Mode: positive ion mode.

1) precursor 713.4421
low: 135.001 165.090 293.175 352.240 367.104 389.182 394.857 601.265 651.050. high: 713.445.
Ion formula probably C36H66NaO12+. Another ion of the same compound would help confirm this. Retention 6.1 min.

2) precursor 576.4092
low: 131.067 147.079 [C10H11O+] 165.089 177.114 [C8H17O4+] 447.260 [C22H39O9+]. mid: 233.189 [C16H25O+] 277.216 [C18H29O2+] 559.384 [C30H55O9+ (NH3 lost)] 560.389. high: 576.411 [C30H58NO9+ precursor].
Ion formula probably C30H58NO9+. Another ion of the same compound would help confirm this. Retention 6.1 min.

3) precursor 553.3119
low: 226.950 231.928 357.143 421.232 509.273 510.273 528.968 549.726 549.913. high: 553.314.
Ion formula probably C28H50KO8+. Another ion of the same compound would help confirm this. Retention 6.2 min.

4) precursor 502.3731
low: 165.092 [C10H13O2+] 487.356. mid: 133.086 209.120 291.225 360.207 486.350. high: 359.206 [C18H31O7+] 485.346 [C27H49O7+ (NH3 lost)] 502.374 [C27H52NO7+ precursor].
Ion formula probably C27H52NO7+. Another ion of the same compound would help confirm this. Retention 6.9 min.

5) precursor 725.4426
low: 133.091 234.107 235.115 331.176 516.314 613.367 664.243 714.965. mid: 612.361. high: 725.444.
Ion C38H62N4NaO8+, likely [M+Na]+ of C38H62N4O8; structure open. This scan alone may not settle the call. Retention 6.9 min.

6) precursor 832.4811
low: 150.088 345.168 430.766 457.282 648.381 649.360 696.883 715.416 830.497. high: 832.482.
Ion C44H67N5NaO9+, likely [M+Na]+ of C44H67N5O9; structure open. Class: Peptidomimetics. Another ion of the same compound would help confirm this. Retention 7.9 min.

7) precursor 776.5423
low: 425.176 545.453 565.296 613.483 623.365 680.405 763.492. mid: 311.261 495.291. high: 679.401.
Ion formula probably C41H79NO10P+. Much of the strong signal is not assigned to this ion. Retention 9.8 min.

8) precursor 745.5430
low: 237.220 [C16H29O+] 306.899 313.260 329.265 [C19H37O4+] 473.298 [C25H46O6P+] 561.456 [C35H61O5+]. mid: 312.261 547.470 548.472. high: 311.257 [C19H35O3+].
Ion formula probably C41H78O9P+. Retention 10.4 min.

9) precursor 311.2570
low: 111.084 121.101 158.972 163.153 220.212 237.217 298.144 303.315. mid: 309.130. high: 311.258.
Ion formula probably C19H35O3+. May be an in-source fragment. Retention 11.0 min.

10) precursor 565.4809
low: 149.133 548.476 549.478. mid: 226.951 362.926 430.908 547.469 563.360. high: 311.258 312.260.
Ion formula probably C35H65O5+. Retention 11.0 min.

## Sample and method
Species: Cyanobacteria
Instrument: maXis
Preparation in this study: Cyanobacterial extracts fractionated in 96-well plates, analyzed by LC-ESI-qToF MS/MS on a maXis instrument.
Run details: method: LC-ESI-qToF MS/MS, maXis
Project: Cyanobacteria
